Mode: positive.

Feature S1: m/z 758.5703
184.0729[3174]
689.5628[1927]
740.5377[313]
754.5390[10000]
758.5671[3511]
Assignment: Tentative composition C42H81NO8P+. Much of the strong signal is not assigned to this ion. RT = 5.5 min

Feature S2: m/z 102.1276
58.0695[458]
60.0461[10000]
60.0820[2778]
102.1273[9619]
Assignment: C6H16N+; most likely C6H15N as [M+H]+. No structure assigned. RT = 5.5 min

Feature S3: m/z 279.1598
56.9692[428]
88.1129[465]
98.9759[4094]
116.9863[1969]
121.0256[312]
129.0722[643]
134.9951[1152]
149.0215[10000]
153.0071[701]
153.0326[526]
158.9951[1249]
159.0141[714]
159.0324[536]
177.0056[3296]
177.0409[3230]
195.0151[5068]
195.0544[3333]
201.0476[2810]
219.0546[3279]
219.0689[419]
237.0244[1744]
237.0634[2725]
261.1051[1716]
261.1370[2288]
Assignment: The ion is C16H23O4+. May be an in-source fragment. Much of the strong signal is not assigned to this ion. RT = 5.5 min

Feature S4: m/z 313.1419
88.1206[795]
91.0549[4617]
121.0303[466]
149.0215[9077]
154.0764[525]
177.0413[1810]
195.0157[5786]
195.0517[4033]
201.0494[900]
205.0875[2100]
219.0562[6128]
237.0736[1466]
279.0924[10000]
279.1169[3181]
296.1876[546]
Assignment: Tentative composition C19H21O4+. Much of the strong signal is not assigned to this ion. RT = 5.5 min

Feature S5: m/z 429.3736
57.0731[88]
137.0955[107]
149.0944[297]
159.1153[86]
163.1111[460] "C11H15O+"
165.0898[2739] "C10H13O2+"
173.1298[93]
175.1118[163] "C12H15O+"
177.0905[260] "C11H13O2+"
191.1060[304] "C12H15O2+"
201.1274[114] "C14H17O+"
205.1220[383] "C13H17O2+"
219.1351[180]
233.1537[104]
275.2025[90]
289.2104[114]
301.1417[132]
303.2311[100]
359.2962[100]
391.2862[216]
401.3415[191] "C27H45O2+ (loss of C2H4)"
411.3607[142] "C29H47O+ (loss of H2O)"
413.2650[1707]
429.3727[10000] "C29H49O2+ precursor"
Assignment: C29H49O2+; most likely C29H48O2 as [M+H]+. No structure assigned. This scan alone may not settle the call. RT = 5.5 min.
Structure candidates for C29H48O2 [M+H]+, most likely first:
  0.25 Cc1c(C)c2c(c(C)c1O)C=CC(C)(CCCC(C)CCCC(C)CCCC(C)C)O2
  0.04 C=C(C)C(CCC(C)CCCC(C)C)CCC1(C)CCc2c(C)c(O)c(C)c(C)c2O1
  0.71 something else

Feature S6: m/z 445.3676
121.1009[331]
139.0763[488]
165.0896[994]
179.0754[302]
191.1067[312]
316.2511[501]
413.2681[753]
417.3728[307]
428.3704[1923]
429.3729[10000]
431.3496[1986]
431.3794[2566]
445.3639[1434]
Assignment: Tentative composition C29H49O3+. The call may need more than this one scan. RT = 5.5 min

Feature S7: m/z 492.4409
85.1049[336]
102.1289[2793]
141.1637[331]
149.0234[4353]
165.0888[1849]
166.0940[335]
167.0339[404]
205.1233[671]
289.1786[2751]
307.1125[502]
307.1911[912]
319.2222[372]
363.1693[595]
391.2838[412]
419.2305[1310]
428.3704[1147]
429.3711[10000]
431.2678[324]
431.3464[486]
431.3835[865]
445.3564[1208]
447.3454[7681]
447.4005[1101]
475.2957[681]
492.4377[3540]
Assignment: Tentative composition C31H58NO3+. May be an in-source fragment. RT = 5.5 min

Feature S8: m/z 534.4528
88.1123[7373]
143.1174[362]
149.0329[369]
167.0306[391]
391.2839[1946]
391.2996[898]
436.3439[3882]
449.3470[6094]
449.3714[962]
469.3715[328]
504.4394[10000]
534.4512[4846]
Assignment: Losses from the precursor: CH2O to 504.4394. Formula candidates: C33H60NO4+ (72% of fragment height). Under C33H60NO4+: fragment formulas: 504.4394 C32H58NO3+, 436.3439 C26H46NO4+, 391.2839 C24H39O4+, 88.1123 C5H14N+. RT = 5.6 min

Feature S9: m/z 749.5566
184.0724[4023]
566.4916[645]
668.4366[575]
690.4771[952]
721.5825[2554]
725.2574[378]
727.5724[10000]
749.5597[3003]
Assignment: Tentative composition C41H79N2NaO6P+. This scan alone may not settle the call. Much of the strong signal is not assigned to this ion. RT = 5.6 min

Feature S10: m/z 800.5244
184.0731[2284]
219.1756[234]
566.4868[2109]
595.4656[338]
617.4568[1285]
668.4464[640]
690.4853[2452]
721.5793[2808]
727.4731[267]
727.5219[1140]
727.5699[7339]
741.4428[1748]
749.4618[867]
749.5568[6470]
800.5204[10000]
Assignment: Tentative composition C44H76NNaO8P+. This scan alone may not settle the call. RT = 5.6 min

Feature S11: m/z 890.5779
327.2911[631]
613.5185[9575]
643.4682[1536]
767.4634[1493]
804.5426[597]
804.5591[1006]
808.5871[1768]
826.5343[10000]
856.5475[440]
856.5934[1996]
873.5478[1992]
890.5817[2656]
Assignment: The ion is C46H85NO13P+. This scan alone may not settle the call. RT = 5.6 min

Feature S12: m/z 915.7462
327.2906[837] "C20H39O3+"
469.3282[2115]
469.3637[3193]
613.5193[10000]
643.4714[740] "C41H64NaO4+"
767.4661[878]
804.5511[677]
808.5774[586]
826.5386[3762]
826.5804[622]
856.5881[600]
873.5482[1267]
890.5836[1650]
915.7376[795] "C58H100NaO6+ precursor"
Assignment: Tentative composition C58H100NaO6+. This scan alone may not settle the call. RT = 5.6 min

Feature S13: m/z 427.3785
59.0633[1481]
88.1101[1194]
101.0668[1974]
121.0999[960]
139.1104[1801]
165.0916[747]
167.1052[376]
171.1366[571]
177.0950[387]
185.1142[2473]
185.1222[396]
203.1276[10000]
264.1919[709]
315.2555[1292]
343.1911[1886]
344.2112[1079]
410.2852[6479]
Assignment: The ion is C26H51O4+. RT = 5.6 min

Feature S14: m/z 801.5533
203.1428[350]
219.1743[10000] "C15H23O+"
728.4637[423] "C44H62N3O6+ (loss of C4H11N)"
784.5265[2749] "C48H70N3O6+ (loss of NH3)"
801.5502[8818] "C48H73N4O6+ precursor"
Assignment: [M+NH4]+ of C48H69N3O6; best candidate, uncertain: Irganox 3114, CC(C)(C)c1cc(Cn2c(=O)n(Cc3cc(C(C)(C)C)c(O)c(C(C)(C)C)c3)c(=O)n(Cc3cc(C(C)(C)C)c(O)c(C(C)(C)C)c3)c2=O)cc(C(C)(C)C)c1O. RT = 5.6 min.
Structure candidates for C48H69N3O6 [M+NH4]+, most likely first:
  0.66 Irganox 3114, CC(C)(C)c1cc(Cn2c(=O)n(Cc3cc(C(C)(C)C)c(O)c(C(C)(C)C)c3)c(=O)n(Cc3cc(C(C)(C)C)c(O)c(C(C)(C)C)c3)c2=O)cc(C(C)(C)C)c1O
  0.34 something else

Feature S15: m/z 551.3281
149.0244[750]
150.0267[715]
151.0285[807]
179.1080[559]
235.1692[5483]
277.2149[767]
280.1613[300]
327.0764[1465] "C18H16O4P+"
383.1396[2678] "C22H24O4P+ (loss of C12H24)"
383.1628[584]
393.2990[355]
439.2005[9473] "C26H32O4P+ (loss of C8H16)"
495.2631[5757] "C30H40O4P+ (loss of C4H8)"
551.3274[10000] "C34H48O4P+ precursor"
Assignment: C34H48O4P+; most likely C34H47O4P as [M+H]+. No structure assigned. This scan alone may not settle the call. RT = 5.7 min.
Structure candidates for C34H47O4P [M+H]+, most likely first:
  0.39 bis(2,4-ditert-butylphenyl) phenyl phosphate, CC(C)(C)c1ccc(OP(=O)(Oc2ccccc2)Oc2ccc(C(C)(C)C)cc2C(C)(C)C)c(C(C)(C)C)c1
  0.61 something else

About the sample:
Run type: pooled QC
Project: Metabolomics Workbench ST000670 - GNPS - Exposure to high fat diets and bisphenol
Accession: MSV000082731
